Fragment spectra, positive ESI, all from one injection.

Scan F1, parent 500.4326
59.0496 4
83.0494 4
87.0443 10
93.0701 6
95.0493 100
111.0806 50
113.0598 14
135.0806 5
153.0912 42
Candidate ion formulas, none certain: C29H58NO5+, score 0.74. Assuming C29H58NO5+: peaks explained: 153.0912 C9H13O2+, 113.0598 C6H9O2+, 111.0806 C7H11O+, 95.0493 C6H7O+, 93.0701 C7H9+, 87.0443 C4H7O2+, 83.0494 C5H7O+. Retention time: 6.3 min.

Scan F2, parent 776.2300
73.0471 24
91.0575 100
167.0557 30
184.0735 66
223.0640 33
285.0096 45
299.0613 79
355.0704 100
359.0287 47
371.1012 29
Likely siloxane background ion. Estimated probability 0.95. Retention time: 6.4 min.

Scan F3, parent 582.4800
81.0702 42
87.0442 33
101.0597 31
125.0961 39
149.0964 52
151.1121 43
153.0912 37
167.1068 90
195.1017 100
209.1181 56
Fragments with one fitting formula: 151.1121 C10H15O+, 149.0964 C10H13O+, 87.0442 C4H7O2+, 81.0702 C6H9+. Retention time: 6.4 min.

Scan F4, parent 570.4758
81.0701 49 C6H9+
93.0699 25 C7H9+
119.0856 27 C9H11+
123.0806 26
133.1010 36
151.1120 100 C10H15O+
179.1069 30 C11H15O2+
243.1745 30 C17H23O+
261.1848 40 C17H25O2+
279.1956 43 C17H27O3+
Best ion formula, uncertain: C33H64NO6+. Estimated probability 0.58. Retention time: 6.4 min.

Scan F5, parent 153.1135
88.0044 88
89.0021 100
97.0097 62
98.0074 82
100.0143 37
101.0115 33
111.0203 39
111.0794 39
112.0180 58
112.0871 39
Best ion formula, uncertain: C7H13N4+. Much of the strong signal is not assigned to this ion. Retention time: 6.4 min.

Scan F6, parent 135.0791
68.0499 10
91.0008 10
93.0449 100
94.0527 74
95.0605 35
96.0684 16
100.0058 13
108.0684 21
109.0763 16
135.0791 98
Mass differences fit HCN to 108.0684. Fragments with one fitting formula: 95.0605 C5H7N2+, 93.0449 C5H5N2+, 68.0499 C4H6N+. Retention time: 6.4 min.

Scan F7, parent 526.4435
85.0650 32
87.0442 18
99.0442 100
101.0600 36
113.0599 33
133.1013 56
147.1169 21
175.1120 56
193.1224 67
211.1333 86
Fragments with one fitting formula: 147.1169 C11H15+, 101.0600 C5H9O2+, 87.0442 C4H7O2+, 85.0650 C5H9O+. Candidate ion formulas, none certain: C31H60NO5+, score 0.47. Retention time: 6.4 min.

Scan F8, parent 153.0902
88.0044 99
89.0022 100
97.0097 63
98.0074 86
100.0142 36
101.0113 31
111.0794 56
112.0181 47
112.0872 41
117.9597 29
Mass differences fit C2H2O to 111.0794. Retention time: 6.4 min.

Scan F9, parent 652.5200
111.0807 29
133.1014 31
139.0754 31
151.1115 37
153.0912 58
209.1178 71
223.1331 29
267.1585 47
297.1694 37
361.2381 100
Fragments with one fitting formula: 111.0807 C7H11O+. Retention time: 6.5 min.

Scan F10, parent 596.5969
81.0701 31 C6H9+
95.0856 30 C7H11+
183.1019 63
195.1016 42
266.2845 38 C18H36N+
277.1791 33
284.2943 63 C18H38NO+
312.3259 48 C20H42NO+
411.3622 49
578.5875 100 C38H76NO2+
A weak lead: Cer 38:0;O2, C38H77NO3, [M+H]+. Estimated probability 0.52. Retention time: 6.5 min.

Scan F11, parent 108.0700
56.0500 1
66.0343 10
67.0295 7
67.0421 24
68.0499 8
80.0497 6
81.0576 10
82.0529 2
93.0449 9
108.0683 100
Fragments with one fitting formula: 93.0449 C5H5N2+, 80.0497 C5H6N+, 68.0499 C4H6N+, 67.0295 C3H3N2+, 66.0343 C4H4N+. Retention time: 6.5 min.

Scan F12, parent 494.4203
55.0549 26 C4H7+
79.0544 19 C6H7+
99.0442 100 C5H7O2+
105.0700 31 C8H9+
119.0861 22 C9H11+
133.1013 76
147.1168 27 C11H15+
157.1012 27 C12H13+
175.1119 52 C12H15O+
193.1224 76 C12H17O2+
Ion C30H56NO4+, likely [M+NH4]+ of C30H52O4; structure open. Estimated probability 0.81. Retention time: 6.5 min.

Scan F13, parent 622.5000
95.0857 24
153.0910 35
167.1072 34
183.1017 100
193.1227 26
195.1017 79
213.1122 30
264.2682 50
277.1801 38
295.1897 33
Fragments with one fitting formula: 95.0857 C7H11+. Retention time: 6.5 min.

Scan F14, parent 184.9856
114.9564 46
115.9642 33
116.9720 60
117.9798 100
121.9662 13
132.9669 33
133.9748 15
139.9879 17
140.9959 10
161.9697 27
Likely inorganic or metal-containing ion. Estimated probability 0.80. Retention time: 6.5 min.

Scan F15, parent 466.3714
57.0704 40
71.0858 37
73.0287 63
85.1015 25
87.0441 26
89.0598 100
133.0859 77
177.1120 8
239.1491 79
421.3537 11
Fragments with one fitting formula: 89.0598 C4H9O2+, 87.0441 C4H7O2+, 85.1015 C6H13+, 73.0287 C3H5O2+, 71.0858 C5H11+, 57.0704 C4H9+. Possible markers: 89.0598 (polyethylene glycol unit). Candidate ion formulas, none certain: C24H52NO7+, score 0.25. Retention time: 6.5 min.

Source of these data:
Organism or sample type: Homo sapiens
Acquired on: Q Exactive
Sample: material: vagina; extract: ethanol-water (9:1); clinical group: healthy; method: C18 positive ESI, Q Exactive
Data set: Amerindians UrbanizationGradient
Tags: feces, urine, skin, urban
MassIVE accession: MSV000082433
